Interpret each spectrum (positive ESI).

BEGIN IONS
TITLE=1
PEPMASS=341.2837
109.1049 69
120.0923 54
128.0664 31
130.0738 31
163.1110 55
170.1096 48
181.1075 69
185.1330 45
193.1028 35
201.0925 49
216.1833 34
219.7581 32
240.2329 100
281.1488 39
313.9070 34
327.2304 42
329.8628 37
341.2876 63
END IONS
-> Composition C24H37O+; not identified further. Possibly formed in the source. Much of the strong signal is not assigned to this ion. Elutes at 451 s. Energy setting: 15.

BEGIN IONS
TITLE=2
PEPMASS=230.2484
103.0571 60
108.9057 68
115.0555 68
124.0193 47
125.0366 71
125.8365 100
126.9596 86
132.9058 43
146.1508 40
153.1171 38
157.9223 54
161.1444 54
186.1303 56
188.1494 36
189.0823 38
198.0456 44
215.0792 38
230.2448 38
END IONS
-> Ion formula probably C14H32NO+. A better scan would help confirm this. Much of the strong signal is not assigned to this ion. Elutes at 458 s. Energy setting: 15.

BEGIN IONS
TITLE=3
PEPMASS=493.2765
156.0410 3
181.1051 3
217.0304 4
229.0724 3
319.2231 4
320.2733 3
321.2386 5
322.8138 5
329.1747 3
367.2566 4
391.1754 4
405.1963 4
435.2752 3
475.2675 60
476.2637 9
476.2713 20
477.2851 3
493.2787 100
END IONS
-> Ion formula probably C25H42NaO8+. Estimated probability 0.54. Elutes at 460 s. Energy setting: 15.
Annotated peaks: 493.2787 precursor; 475.2675 C25H40NaO7+ (loss of H2O); 391.1754 C19H28NaO7+; 329.1747 C18H26NaO4+; 321.2386 C18H34NaO3+; 319.2231 C18H32NaO3+; 229.0724 C10H13O6+

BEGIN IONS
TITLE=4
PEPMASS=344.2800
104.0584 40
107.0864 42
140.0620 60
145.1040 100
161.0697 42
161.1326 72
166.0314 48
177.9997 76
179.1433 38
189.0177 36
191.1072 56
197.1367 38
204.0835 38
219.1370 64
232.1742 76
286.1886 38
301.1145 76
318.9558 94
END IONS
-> Ion formula probably C19H38NO4+. A better scan would help confirm this. Much of the strong signal is not assigned to this ion. Elutes at 460 s. Energy setting: 15.

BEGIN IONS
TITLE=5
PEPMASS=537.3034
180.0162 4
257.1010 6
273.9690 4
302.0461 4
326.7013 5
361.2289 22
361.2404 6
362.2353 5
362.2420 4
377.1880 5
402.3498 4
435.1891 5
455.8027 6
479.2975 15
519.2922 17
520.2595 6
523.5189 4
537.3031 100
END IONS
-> Precursor loses H2O to 519.2922. No formula scored well. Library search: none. Elutes at 462 s. Energy setting: 15.

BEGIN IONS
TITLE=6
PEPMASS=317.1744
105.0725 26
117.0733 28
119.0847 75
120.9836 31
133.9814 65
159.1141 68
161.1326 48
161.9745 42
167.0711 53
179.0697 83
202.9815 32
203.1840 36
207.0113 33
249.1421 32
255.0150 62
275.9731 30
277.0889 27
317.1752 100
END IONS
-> Ion formula probably C19H25O4+. A better scan would help confirm this. Much of the strong signal is not assigned to this ion. Elutes at 463 s. Energy setting: 15.

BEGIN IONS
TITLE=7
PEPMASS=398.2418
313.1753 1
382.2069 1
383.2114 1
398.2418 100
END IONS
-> Composition C21H33N3NaO3+; not identified further. Another ion of the same compound would help confirm this. Elutes at 464 s. Energy setting: 15.

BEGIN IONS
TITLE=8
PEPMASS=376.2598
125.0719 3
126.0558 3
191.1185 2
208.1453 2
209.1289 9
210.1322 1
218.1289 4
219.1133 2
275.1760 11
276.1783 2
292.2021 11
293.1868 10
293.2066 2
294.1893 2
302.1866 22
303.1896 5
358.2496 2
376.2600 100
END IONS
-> Likely CC(C)(C)C(=O)Nc1cc(NC(=O)C(C)(C)C)cc(NC(=O)C(C)(C)C)c1 (C21H33N3O3, [M+H]+). Class: Benzene and substituted derivatives. Estimated probability 0.70. Elutes at 465 s. Energy setting: 15.
Candidates for C21H33N3O3 [M+H]+, with the chance of each: 0.70 CC(C)(C)C(=O)Nc1cc(NC(=O)C(C)(C)C)cc(NC(=O)C(C)(C)C)c1; 0.30 other
Annotated peaks: 376.2600 precursor; 358.2496 C21H32N3O2+ (loss of H2O); 302.1866 C17H24N3O2+ (loss of C4H10O); 293.1868 C16H25N2O3+ (loss of C5H9N); 292.2021 C16H26N3O2+ (loss of C5H8O); 275.1760 C16H23N2O2+; 219.1133 C12H15N2O2+; 218.1289 C12H16N3O+; 209.1289 C11H17N2O2+; 208.1453 C11H18N3O+; 191.1185 C11H15N2O+; 126.0558 C6H8NO2+; 125.0719 C6H9N2O+

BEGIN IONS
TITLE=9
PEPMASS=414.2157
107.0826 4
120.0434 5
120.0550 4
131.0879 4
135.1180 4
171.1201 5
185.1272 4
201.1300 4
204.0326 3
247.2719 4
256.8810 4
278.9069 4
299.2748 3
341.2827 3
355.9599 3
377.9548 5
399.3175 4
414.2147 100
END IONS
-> Ion formula probably C21H33KN3O3+. Another ion of the same compound would help confirm this. Elutes at 468 s. Energy setting: 15.

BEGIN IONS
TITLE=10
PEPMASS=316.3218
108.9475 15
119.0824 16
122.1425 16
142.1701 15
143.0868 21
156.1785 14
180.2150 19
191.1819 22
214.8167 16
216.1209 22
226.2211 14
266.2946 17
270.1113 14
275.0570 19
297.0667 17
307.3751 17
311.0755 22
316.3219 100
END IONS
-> Ion formula probably C19H42NO2+. A better scan would help confirm this. Much of the strong signal is not assigned to this ion. Elutes at 470 s. Energy setting: 15.

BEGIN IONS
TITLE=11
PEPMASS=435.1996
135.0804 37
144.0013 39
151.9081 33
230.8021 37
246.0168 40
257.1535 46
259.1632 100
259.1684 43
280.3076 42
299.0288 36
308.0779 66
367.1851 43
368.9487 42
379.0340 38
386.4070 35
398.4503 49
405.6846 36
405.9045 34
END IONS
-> Precursor loses C6H8O6 to 259.1684. No formula scored well. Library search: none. Elutes at 474 s. Energy setting: 15.

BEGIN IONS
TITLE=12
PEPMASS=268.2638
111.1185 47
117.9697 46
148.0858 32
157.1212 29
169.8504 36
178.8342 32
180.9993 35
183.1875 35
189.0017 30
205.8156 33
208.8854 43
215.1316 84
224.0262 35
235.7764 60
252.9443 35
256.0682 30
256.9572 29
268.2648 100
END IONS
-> No formula scored well. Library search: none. Elutes at 482 s. Energy setting: 15.

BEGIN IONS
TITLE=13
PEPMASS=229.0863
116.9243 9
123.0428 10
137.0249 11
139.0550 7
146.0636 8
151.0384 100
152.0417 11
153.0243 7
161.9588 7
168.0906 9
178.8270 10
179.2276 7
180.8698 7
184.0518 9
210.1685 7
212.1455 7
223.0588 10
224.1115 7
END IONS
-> Ion formula probably C14H13O3+. Estimated probability 0.85. Elutes at 493 s. Energy setting: 15.
Candidates for C14H12O3 [M+H]+, with the chance of each: 0.19 oxybenzone, COc1ccc(C(=O)c2ccccc2)c(O)c1; 0.81 other
Annotated peaks: 151.0384 C8H7O3+ (loss of C6H6); 139.0550 C11H7+ (loss of C3H6O3); 123.0428 C7H7O2+

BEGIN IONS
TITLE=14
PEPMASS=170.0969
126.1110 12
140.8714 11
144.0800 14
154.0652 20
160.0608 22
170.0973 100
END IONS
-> Composition C12H12N+; not identified further. A better scan would help confirm this. The spectrum may be mixed. Elutes at 499 s. Energy setting: 15.

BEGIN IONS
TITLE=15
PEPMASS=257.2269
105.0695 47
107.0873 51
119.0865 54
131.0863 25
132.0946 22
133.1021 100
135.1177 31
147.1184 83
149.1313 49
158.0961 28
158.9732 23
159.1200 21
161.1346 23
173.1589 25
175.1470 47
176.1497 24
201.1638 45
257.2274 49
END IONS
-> Ion formula probably C19H29+. Estimated probability 0.58. Elutes at 501 s. Energy setting: 15.
Candidates for C19H28 [M+H]+, with the chance of each: 0.13 CC12CCCC=C1CCC1C2=CCC2(C)CCCC12; 0.06 CC12CCCCC1=CCC1C2=CCC2(C)CCCC12; 0.81 other
Annotated peaks: 257.2274 precursor; 201.1638 C15H21+ (loss of C4H8); 175.1470 C13H19+ (loss of C6H10); 149.1313 C11H17+; 147.1184 C11H15+; 135.1177 C10H15+; 133.1021 C10H13+; 131.0863 C10H11+; 119.0865 C9H11+; 105.0695 C8H9+

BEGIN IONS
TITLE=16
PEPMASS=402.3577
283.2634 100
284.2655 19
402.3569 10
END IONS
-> Ion formula probably C23H48NO4+. Estimated probability 0.64. Elutes at 506 s. Energy setting: 15.
Annotated peaks: 402.3569 precursor; 283.2634 C18H35O2+

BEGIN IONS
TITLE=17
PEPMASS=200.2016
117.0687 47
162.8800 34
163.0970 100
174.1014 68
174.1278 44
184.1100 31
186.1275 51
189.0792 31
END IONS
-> Ion formula probably C12H26NO+. A better scan would help confirm this. Much of the strong signal is not assigned to this ion. Elutes at 507 s. Energy setting: 15.

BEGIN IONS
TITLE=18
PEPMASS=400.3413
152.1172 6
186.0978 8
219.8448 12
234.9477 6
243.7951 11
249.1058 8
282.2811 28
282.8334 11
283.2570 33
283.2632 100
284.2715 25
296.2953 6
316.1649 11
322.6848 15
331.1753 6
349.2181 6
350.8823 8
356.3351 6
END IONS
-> Ion formula probably C23H46NO4+. Estimated probability 0.86. Elutes at 511 s. Energy setting: 15.
Annotated peaks: 296.2953 C19H38NO+; 283.2632 C18H35O2+; 282.2811 C18H36NO+

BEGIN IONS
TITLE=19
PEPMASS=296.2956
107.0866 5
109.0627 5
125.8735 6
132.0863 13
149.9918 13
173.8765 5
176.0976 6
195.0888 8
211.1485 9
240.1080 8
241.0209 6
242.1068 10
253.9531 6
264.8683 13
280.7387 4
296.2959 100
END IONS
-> Ion formula probably C19H38NO+. Possibly formed in the source. Elutes at 515 s. Energy setting: 15.

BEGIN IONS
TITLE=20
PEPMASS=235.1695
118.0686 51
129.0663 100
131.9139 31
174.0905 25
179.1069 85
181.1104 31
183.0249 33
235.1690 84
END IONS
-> Ion formula probably C15H23O2+. A better scan would help confirm this. Much of the strong signal is not assigned to this ion. Elutes at 516 s. Energy setting: 15.

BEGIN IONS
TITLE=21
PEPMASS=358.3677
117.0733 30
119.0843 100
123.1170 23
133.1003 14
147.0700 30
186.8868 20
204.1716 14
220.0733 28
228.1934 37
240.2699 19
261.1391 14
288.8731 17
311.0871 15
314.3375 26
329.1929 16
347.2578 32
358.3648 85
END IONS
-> Ion formula probably C22H48NO2+. A better scan would help confirm this. Much of the strong signal is not assigned to this ion. Elutes at 519 s. Energy setting: 15.

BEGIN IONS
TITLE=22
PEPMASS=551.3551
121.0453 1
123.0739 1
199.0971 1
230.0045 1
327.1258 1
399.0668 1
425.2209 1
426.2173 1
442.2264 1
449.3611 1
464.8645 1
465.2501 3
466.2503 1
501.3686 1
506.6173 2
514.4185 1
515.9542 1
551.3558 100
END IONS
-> Composition C29H52NaO8+; not identified further. A better scan would help confirm this. Elutes at 550 s. Energy setting: 15.

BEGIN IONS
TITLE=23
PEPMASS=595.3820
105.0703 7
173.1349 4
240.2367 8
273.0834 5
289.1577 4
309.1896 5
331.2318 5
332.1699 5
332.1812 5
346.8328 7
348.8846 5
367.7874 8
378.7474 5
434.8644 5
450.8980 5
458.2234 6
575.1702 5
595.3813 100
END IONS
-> Ion formula probably C31H56NaO9+. Another ion of the same compound would help confirm this. Elutes at 552 s. Energy setting: 15.

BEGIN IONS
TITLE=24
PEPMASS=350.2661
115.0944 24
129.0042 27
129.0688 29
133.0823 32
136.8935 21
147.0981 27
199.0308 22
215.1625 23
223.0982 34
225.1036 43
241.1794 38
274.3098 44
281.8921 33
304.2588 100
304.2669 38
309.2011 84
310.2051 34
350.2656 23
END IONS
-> Ion formula probably C19H37NNaO3+. Another ion of the same compound would help confirm this. Much of the strong signal is not assigned to this ion. Elutes at 556 s. Energy setting: 15.

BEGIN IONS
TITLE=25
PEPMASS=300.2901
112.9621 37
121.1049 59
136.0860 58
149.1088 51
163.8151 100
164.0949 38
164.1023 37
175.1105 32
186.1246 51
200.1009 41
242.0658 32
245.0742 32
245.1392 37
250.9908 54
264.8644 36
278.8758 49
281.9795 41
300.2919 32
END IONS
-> Ion formula probably C18H38NO2+. Much of the strong signal is not assigned to this ion. Elutes at 572 s. Energy setting: 15.

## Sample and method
Acquired on: Waters SYNAPT G2-S
